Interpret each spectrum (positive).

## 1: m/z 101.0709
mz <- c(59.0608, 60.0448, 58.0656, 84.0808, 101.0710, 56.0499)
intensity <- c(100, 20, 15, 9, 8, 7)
assignment <- c("C2H7N2+ (C2H2O lost)", "C2H6NO+ (C2H3N lost)", "C3H8N+ (HNCO lost)", NA, "C4H9N2O+ (precursor)", "C3H6N+ (CH3NO lost)")
Annotation: C4H9N2O+; most likely C4H8N2O as [M+H]+. No structure assigned. It comes off at 485 s.

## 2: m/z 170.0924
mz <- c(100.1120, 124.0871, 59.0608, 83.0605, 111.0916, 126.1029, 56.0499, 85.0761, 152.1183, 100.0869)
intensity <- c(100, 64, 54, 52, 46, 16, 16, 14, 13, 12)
assignment <- c(NA, "C6H10N3+ (CH2O2 lost)", "C2H7N2+ (C5H5NO2 lost)", "C4H7N2+ (C3H5NO2 lost)", "C6H11N2+ (CHNO2 lost)", "C6H12N3+ (CO2 lost)", "C3H6N+ (C4H6N2O2 lost)", "C4H9N2+ (C3H3NO2 lost)", NA, "C4H10N3+ (C3H2O2 lost)")
Annotation: C7H12N3O2+; most likely C7H11N3O2 as [M+H]+. No structure assigned. It comes off at 486 s.
Candidates, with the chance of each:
1-Methyl-L-histidine, Cn1cnc(CC(N)C(=O)O)c1 as [M+H]+ (0.06)
3-methylhistidine, C[n+]1c[nH]cc1CC(N)C(=O)O as [M+H]+ (0.06)
2-(1H-imidazol-5-ylmethylamino)propanoic acid, CC(NCc1cnc[nH]1)C(=O)O as [M+H]+ (0.04)
other (0.84)

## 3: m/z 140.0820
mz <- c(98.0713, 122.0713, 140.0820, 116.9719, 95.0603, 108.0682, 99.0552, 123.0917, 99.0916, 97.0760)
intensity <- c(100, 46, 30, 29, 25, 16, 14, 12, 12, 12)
assignment <- c("C4H8N3+ (C2H2O lost)", "C6H8N3+ (H2O lost)", "C6H10N3O+ (precursor)", NA, "C5H7N2+ (CH3NO lost)", NA, "C4H7N2O+ (C2H3N lost)", NA, NA, "C5H9N2+ (HNCO lost)")
Annotation: C6H10N3O+; most likely C6H9N3O as [M+H]+. No structure assigned. It comes off at 488 s.

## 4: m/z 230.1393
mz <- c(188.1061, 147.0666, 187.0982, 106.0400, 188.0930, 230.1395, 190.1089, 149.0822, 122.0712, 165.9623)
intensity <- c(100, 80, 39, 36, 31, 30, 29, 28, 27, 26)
assignment <- c("C10H12N4+•", "C7H7N4+ (C5H9N lost)", "C10H11N4+ (C2H5N lost)", "C5H4N3+ (C7H12N2 lost)", "C9H10N5+ (C3H6 lost)", "C12H16N5+ (precursor)", NA, "C7H9N4+ (C5H7N lost)", "C6H8N3+ (C6H8N2 lost)", NA)
Annotation: Tentative composition C12H16N5+. This spectrum alone may not be enough to confirm it. It comes off at 488 s.

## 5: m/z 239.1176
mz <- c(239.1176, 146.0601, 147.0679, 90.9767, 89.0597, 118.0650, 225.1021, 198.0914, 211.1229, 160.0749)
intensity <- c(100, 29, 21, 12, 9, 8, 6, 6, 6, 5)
assignment <- c("C15H15N2O+ (precursor)", "C9H8NO+ (C6H7N lost)", "C9H9NO+•", NA, NA, "C8H8N+ (C7H7NO lost)", "C14H13N2O+ (CH2 lost)", "C13H12NO+ (C2H3N lost)", "C14H15N2+ (CO lost)", "C10H10NO+ (C5H5N lost)")
Annotation: C15H15N2O+; most likely C15H14N2O as [M+H]+. No structure assigned. A better scan would help confirm this. It comes off at 489 s.
Candidates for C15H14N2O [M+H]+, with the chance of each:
1-methyl-3-(pyridin-4-ylmethyl)-3H-indol-2-one, CN1C(=O)C(Cc2ccncc2)c2ccccc21 (0.09)
1-methyl-3-(pyridin-3-ylmethyl)-3H-indol-2-one, CN1C(=O)C(Cc2cccnc2)c2ccccc21 (0.03)
other (0.88)

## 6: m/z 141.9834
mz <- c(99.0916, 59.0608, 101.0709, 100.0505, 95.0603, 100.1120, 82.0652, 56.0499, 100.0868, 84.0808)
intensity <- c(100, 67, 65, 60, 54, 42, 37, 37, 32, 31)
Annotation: No formula scored well. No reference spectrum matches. It comes off at 491 s.

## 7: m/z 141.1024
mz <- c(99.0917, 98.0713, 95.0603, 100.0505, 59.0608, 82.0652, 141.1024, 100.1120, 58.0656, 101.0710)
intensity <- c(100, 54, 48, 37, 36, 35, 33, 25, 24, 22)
assignment <- c("C5H11N2+ (C2H2O lost)", NA, "C5H7N2+ (C2H6O lost)", NA, "C2H7N2+ (C5H6O lost)", "C5H8N+ (C2H5NO lost)", "C7H13N2O+ (precursor)", NA, "C3H8N+ (C4H5NO lost)", "C4H9N2O+ (C3H4 lost)")
Annotation: C7H13N2O+; most likely C7H12N2O as [M+H]+. No structure assigned. It comes off at 491 s.

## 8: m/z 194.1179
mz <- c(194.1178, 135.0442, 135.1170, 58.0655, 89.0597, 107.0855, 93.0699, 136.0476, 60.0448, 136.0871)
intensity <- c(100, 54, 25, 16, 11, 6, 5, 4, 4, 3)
assignment <- c("C11H16NO2+ (precursor)", "C8H7O2+ (C3H9N lost)", "C10H15+ (CHNO2 lost)", "C3H8N+ (C8H8O2 lost)", NA, "C8H11+ (C3H5NO2 lost)", "C7H9+ (C4H7NO2 lost)", NA, "C2H6NO+ (C9H10O lost)", NA)
Annotation: Tentative composition C11H16NO2+. It comes off at 493 s.
Candidates, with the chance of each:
(3-carboxyphenyl)methyl-trimethylazanium, C[N+](C)(C)Cc1cccc(C(=O)O)c1 as [M]+ (0.30)
(4-carboxyphenyl)methyl-trimethylazanium, C[N+](C)(C)Cc1ccc(C(=O)O)cc1 as [M]+ (0.17)
1,3-Benzodioxolylbutanamine, CCC(N)Cc1ccc2c(c1)OCO2 as [M+H]+ (0.07)
other (0.46)

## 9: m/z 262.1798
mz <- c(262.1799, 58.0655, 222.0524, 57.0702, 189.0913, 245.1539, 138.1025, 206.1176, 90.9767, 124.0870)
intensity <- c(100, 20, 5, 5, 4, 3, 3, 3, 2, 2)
assignment <- c("C16H24NO2+ (precursor)", "C3H8N+", NA, "C4H9+", "C12H13O2+ (C4H11N lost)", "C16H21O2+ (NH3 lost)", NA, "C12H16NO2+ (C4H8 lost)", NA, NA)
Annotation: Composition C16H24NO2+; not identified further. A better scan would help confirm this. It comes off at 494 s.
Candidates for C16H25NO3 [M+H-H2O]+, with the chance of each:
Axomadol, COc1cccc(C2(O)CC(O)CCC2CN(C)C)c1 (0.26)
other (0.74)

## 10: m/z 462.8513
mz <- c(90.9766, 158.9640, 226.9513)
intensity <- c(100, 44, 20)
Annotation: Reads as salt cluster ion (C4H8O10Cl2Na6K+). It comes off at 494 s.

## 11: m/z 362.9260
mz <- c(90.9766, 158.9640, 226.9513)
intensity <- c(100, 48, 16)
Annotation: Reads as salt cluster ion (C5H5O10Na6+). It comes off at 494 s.

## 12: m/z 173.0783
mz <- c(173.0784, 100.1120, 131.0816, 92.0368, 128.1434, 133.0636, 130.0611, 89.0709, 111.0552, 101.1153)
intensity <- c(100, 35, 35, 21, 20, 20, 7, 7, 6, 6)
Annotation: Tentative composition C6H14NaO4+. This spectrum alone may not be enough to confirm it. Some main peaks are unassigned, so the spectrum may be mixed. It comes off at 494 s.

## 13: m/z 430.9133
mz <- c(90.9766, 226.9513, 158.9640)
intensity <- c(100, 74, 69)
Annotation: Reads as salt cluster ion (C6H6O12Na7+). It comes off at 495 s.

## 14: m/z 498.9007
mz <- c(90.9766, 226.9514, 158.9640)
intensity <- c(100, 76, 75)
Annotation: Reads as salt cluster ion (C7H3O10F6Na6+). It comes off at 496 s.

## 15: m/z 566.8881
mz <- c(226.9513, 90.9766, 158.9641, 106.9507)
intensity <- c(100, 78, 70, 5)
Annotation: Reads as inorganic or metal-containing ion. It comes off at 497 s.

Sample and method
Source: Mus sp.
Instrument: Q Exactive
Run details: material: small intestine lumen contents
Dataset: Mice GI lumen contents
Accession: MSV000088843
